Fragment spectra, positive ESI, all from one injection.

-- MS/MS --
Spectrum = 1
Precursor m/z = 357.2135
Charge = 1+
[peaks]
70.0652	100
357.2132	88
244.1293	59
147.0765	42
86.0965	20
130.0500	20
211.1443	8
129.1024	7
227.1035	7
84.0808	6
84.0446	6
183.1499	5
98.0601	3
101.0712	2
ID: [M+H]+ of C16H28N4O5; a weak lead is Ile-Pro-Gln, CCC(C)C(N)C(=O)N1CCCC1C(=O)NC(CCC(N)=O)C(=O)O or something close to it. Estimated probability 0.53. RT = 2.7 min.
Fragment ions: 70.0652: C4H8N+; 84.0446: C4H6NO+; 84.0808: C5H10N+; 86.0965: C5H12N+; 129.1024: C6H13N2O+; 130.0500: C5H8NO3+; 147.0765: C5H11N2O3+; 183.1499: C10H19N2O+; 211.1443: C11H19N2O2+; 227.1035: C10H15N2O4+; 244.1293: C10H18N3O4+; 357.2132: precursor
Ranked candidates for C16H28N4O5 [M+H]+: Leu-Pro-Gln, CC(C)CC(N)C(=O)N1CCCC1C(=O)NC(CCC(N)=O)C(=O)O, p=24%; Ile-Pro-Gln, CCC(C)C(N)C(=O)N1CCCC1C(=O)NC(CCC(N)=O)C(=O)O, p=15%; not listed, p=61%

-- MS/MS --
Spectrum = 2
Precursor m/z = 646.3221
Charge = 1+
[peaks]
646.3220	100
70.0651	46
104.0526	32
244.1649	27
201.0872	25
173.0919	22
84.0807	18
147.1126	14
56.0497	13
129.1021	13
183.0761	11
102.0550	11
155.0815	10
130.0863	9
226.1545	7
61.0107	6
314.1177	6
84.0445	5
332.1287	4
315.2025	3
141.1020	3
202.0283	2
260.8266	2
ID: [M+H]+ of C27H47N7O9S; a weak lead is CSCCC(NC(=O)C(C)NC(=O)C(N)CCC(=O)O)C(=O)NC(C)C(=O)N1CCCC1C(=O)NC(CCCCN)C(=O)O or something close to it. Class: Polypeptides. Estimated probability 0.58. RT = 2.1 min.
Fragment ions: 56.0497: C3H6N+; 61.0107: C2H5S+; 70.0651: C4H8N+; 84.0445: C4H6NO+; 84.0807: C5H10N+; 102.0550: C4H8NO2+; 104.0526: C4H10NS+; 129.1021: C6H13N2O+; 130.0863: C6H12NO2+; 141.1020: C7H13N2O+; 147.1126: C6H15N2O2+; 155.0815: C7H11N2O2+; 173.0919: C7H13N2O3+; 183.0761: C8H11N2O3+; 201.0872: C8H13N2O4+; 226.1545: C11H20N3O2+; 244.1649: C11H22N3O3+; 315.2025: C14H27N4O4+; 646.3220: precursor
Ranked candidates for C27H47N7O9S [M+H]+: CSCCC(NC(=O)C(C)NC(=O)C(N)CCC(=O)O)C(=O)NC(C)C(=O)N1CCCC1C(=O)NC(CCCCN)C(=O)O, p=58%; not listed, p=42%

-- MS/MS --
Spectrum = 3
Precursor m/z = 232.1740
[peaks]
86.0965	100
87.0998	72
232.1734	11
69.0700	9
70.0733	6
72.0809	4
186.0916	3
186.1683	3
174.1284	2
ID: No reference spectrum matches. No formula scored well. Fragments with one fitting formula: 86.0965 C5H12N+, 69.0700 C5H9+. Commonly read as 86.0965 (leucine or isoleucine immonium), though other structures fit. RT = 2.2 min

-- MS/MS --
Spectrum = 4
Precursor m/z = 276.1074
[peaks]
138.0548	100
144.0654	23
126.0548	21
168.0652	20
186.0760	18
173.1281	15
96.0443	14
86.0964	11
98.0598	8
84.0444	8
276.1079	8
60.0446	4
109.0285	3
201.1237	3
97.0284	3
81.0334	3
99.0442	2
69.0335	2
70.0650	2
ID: Likely N-Acetylmuramic Acid, CC(=O)NC1C(O)OC(CO)C(O)C1OC(C)C(=O)O (C11H19NO8, [M+H-H2O]+). Class: Organooxygen compounds. Estimated probability 0.76. RT = 1.6 min.
Fragment ions: 84.0444: C4H6NO+; 86.0964: C5H12N+; 96.0443: C5H6NO+; 98.0598: C5H8NO+; 126.0548: C6H8NO2+; 138.0548: C7H8NO2+; 144.0654: C6H10NO3+; 168.0652: C8H10NO3+; 186.0760: C8H12NO4+ loss of C3H6O3; 276.1079: precursor
Ranked candidates: N-Acetylmuramic Acid, CC(=O)NC1C(O)OC(CO)C(O)C1OC(C)C(=O)O as [M+H-H2O]+, p=76%; CC(O)=NC1C2OCC(O2)C(O)C1OC(C)C(=O)O as [M+H]+, p=13%; not listed, p=11%

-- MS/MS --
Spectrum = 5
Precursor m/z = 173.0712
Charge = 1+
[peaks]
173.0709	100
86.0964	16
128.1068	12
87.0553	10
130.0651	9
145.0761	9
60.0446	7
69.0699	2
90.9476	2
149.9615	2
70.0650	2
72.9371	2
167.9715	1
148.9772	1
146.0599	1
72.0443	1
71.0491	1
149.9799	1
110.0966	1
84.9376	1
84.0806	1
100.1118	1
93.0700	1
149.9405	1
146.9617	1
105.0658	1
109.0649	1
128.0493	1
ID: Ion formula probably C10H9N2O+. RT = 1.8 min

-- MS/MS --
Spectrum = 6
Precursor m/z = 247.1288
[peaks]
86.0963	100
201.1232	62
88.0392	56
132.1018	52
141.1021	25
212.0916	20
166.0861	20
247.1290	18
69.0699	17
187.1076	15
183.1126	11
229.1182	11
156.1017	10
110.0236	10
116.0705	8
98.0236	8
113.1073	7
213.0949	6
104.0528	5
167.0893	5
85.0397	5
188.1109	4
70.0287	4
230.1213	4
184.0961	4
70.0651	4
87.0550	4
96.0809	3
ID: Ion C10H19N2O5+, likely [M+H]+ of C10H18N2O5; structure open. Class: Carboxylic acids and derivatives. Estimated probability 0.99. RT = 2.0 min.
Fragment ions: 69.0699: C5H9+; 70.0287: C3H4NO+; 85.0397: C3H5N2O+; 86.0963: C5H12N+; 88.0392: C3H6NO2+; 98.0236: C4H4NO2+; 110.0236: C5H4NO2+; 113.1073: C6H13N2+; 116.0705: C5H10NO2+; 132.1018: C6H14NO2+; 141.1021: C7H13N2O+; 156.1017: C8H14NO2+ loss of C2H5NO3; 166.0861: C9H12NO2+ loss of CH7NO3; 183.1126: C9H15N2O2+ loss of CH2O2 + H2O; 187.1076: C8H15N2O3+ loss of C2H4O2; 201.1232: C9H17N2O3+ loss of CH2O2; 212.0916: C10H14NO4+ loss of H2O + NH3; 229.1182: C10H17N2O4+ loss of H2O; 247.1290: precursor
Ranked candidates for C10H18N2O5 [M+H]+: Asp-Ile, CCC(C)C(NC(=O)C(N)CC(=O)O)C(=O)O, p=23%; aspartylleucine, CC(C)CC(NC(=O)C(N)CC(=O)O)C(=O)O, p=15%; not listed, p=62%

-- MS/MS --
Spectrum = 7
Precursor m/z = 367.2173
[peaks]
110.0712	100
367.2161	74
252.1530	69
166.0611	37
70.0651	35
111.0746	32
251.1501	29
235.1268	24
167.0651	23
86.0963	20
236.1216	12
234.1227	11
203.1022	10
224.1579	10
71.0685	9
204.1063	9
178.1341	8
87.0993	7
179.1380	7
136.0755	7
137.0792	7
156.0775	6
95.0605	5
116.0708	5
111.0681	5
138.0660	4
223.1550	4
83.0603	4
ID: [M+H]+ of C17H27N5O4; a weak lead is CC(C)CC(N)C(=O)NC(Cc1cnc[nH]1)C(=O)N1CCCC1C(=O)O or something close to it. Class: Carboxylic acids and derivatives. The selected precursor is its M+1 isotope peak. Estimated probability 0.52. RT = 1.7 min

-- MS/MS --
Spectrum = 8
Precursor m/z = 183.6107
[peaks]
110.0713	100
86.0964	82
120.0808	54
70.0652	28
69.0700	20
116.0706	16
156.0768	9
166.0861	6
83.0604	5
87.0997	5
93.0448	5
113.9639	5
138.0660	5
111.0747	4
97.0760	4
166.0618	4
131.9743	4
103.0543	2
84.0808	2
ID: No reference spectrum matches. No formula scored well. RT = 1.4 min

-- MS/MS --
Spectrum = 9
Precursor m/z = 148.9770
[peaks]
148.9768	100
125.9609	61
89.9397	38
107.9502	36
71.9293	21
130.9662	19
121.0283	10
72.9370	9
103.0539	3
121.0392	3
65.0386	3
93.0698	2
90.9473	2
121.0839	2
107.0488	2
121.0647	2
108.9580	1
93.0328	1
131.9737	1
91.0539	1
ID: Reads as inorganic or metal-containing ion. Estimated probability 0.80. RT = 2.5 min

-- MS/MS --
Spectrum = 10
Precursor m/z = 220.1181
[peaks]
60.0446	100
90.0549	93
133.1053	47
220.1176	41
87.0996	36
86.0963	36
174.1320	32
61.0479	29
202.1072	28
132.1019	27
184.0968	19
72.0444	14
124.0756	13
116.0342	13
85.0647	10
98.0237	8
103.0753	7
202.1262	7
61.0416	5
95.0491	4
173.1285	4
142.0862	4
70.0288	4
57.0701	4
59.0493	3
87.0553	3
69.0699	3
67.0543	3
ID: Likely pantothenic acid, CC(C)(CO)C(O)C(=O)NCCC(=O)O (C9H17NO5, [M+H]+). Estimated probability 0.85. RT = 2.0 min.
Fragment ions: 60.0446: C2H6NO+; 72.0444: C3H6NO+; 85.0647: C5H9O+; 86.0963: C5H12N+; 90.0549: C3H8NO2+; 95.0491: C6H7O+; 98.0237: C4H4NO2+; 103.0753: C5H11O2+; 116.0342: C4H6NO3+; 124.0756: C7H10NO+ loss of C2H8O4; 132.1019: C6H14NO2+ loss of C3H4O3; 142.0862: C7H12NO2+ loss of C2H6O3; 184.0968: C9H14NO3+ loss of 2 H2O; 202.1072: C9H16NO4+ loss of H2O; 220.1176: precursor
Ranked candidates for C9H17NO5 [M+H]+: pantothenic acid, CC(C)(CO)C(O)C(=O)NCCC(=O)O, p=85%; not listed, p=15%

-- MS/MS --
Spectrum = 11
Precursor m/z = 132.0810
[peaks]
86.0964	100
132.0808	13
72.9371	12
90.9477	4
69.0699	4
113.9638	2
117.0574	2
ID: Ion formula probably C9H10N+. Possibly formed in the source. Much of the strong signal is not assigned to this ion. RT = 2.6 min

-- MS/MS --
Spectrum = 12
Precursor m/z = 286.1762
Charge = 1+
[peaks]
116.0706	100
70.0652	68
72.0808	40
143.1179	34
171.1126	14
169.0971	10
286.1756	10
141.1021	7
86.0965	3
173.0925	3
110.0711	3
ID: [M+H]+ of C13H23N3O4; a weak lead is Ala-Val-Pro, CC(N)C(=O)NC(C(=O)N1CCCC1C(=O)O)C(C)C or something close to it. Class: Carboxylic acids and derivatives. Estimated probability 0.51. RT = 2.7 min.
Fragment ions: 70.0652: C4H8N+; 72.0808: C4H10N+; 116.0706: C5H10NO2+; 141.1021: C7H13N2O+; 143.1179: C7H15N2O+; 169.0971: C8H13N2O2+; 171.1126: C8H15N2O2+; 286.1756: precursor
Ranked candidates for C13H23N3O4 [M+H]+: Ala-Val-Pro, CC(N)C(=O)NC(C(=O)N1CCCC1C(=O)O)C(C)C, p=51%; Val-Ala-Pro, CC(NC(=O)C(N)C(C)C)C(=O)N1CCCC1C(=O)O, p=4%; CC(C)CC(N)C(=O)NCC(=O)N1CCCC1C(=O)O, p=4%; not listed, p=41%

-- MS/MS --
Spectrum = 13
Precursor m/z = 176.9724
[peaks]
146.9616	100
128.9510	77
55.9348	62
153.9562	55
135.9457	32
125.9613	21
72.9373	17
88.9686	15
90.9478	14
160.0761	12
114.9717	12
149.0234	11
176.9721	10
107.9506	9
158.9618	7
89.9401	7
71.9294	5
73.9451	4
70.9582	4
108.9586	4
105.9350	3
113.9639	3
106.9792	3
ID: Reads as inorganic or metal-containing ion. Estimated probability 0.80. RT = 1.3 min

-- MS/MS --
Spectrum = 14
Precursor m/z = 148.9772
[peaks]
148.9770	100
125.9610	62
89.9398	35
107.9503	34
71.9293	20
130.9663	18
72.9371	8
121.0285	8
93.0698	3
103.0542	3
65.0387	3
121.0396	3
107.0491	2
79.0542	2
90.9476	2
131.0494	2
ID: Reads as inorganic or metal-containing ion. Estimated probability 0.80. RT = 1.8 min

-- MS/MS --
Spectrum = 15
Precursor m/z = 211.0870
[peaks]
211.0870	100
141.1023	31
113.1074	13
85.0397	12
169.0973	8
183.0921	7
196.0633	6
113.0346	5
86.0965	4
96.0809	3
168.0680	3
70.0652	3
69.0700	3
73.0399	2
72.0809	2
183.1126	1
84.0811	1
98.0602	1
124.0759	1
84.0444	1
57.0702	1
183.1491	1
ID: Ion formula probably C13H11N2O+. Another ion of the same compound would help confirm this. RT = 2.3 min

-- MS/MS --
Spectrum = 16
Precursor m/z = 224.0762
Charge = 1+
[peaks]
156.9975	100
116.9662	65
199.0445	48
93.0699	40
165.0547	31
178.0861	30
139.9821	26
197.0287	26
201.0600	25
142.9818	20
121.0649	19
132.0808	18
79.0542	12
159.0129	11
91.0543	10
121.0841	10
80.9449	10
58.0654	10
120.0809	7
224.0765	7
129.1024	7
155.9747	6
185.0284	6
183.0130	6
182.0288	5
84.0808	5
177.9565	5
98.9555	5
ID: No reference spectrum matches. No formula scored well. Fragments with one fitting formula: 58.0654 C3H8N+. RT = 1.5 min

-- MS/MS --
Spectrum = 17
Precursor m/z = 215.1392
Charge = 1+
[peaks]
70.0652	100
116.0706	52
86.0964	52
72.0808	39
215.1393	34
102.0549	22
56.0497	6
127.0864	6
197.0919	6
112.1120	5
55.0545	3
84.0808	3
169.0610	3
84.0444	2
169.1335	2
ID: The ion is C10H19N2O3+. Class: Carboxylic acids and derivatives. This scan alone may not settle the call. Estimated probability 0.98. RT = 1.8 min.
Fragment ions: 56.0497: C3H6N+; 70.0652: C4H8N+; 72.0808: C4H10N+; 86.0964: C5H12N+; 102.0549: C4H8NO2+; 112.1120: C7H14N+; 116.0706: C5H10NO2+ loss of C5H9NO; 127.0864: C6H11N2O+ loss of C4H8O2; 215.1393: precursor

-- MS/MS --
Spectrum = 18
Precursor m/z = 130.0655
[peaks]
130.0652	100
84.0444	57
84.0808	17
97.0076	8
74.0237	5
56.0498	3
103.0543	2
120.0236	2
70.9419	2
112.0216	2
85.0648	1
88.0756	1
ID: Ion formula probably C9H8N+. Possibly formed in the source. RT = 2.7 min

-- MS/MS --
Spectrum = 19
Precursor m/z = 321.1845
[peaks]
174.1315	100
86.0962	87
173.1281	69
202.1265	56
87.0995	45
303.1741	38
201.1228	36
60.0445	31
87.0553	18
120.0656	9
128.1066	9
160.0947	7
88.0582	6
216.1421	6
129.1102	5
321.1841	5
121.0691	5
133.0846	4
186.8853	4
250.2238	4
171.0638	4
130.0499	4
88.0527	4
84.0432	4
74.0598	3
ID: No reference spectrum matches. Formula candidates: C14H29N2O4S+ 0.88. The first would be C14H28N2O4S as [M+H]+. Under C14H29N2O4S+: peaks explained: 303.1741 C14H27N2O3S+, 216.1421 C11H22NOS+, 202.1265 C10H20NOS+, 201.1228 C9H17N2O3+, 174.1315 C9H20NS+, 173.1281 C8H17N2O2+, 128.1066 C7H14NO+, 120.0656 C4H10NO3+, 87.0553 C3H7N2O+, 86.0962 C5H12N+, 60.0445 C2H6NO+. Neutral losses: H2O to 303.1741. RT = 2.2 min

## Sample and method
Sample origin: Pseudomonas aeruginosa
MS platform: Q Exactive
This injection: health: cystic fibrosis clinical isolate; material: culture; extract: ethyl acetate then methanol; medium: Lysogeny Broth (LB); strain: isolate VVP11
Dataset: P aeruginosa specialized metabolome
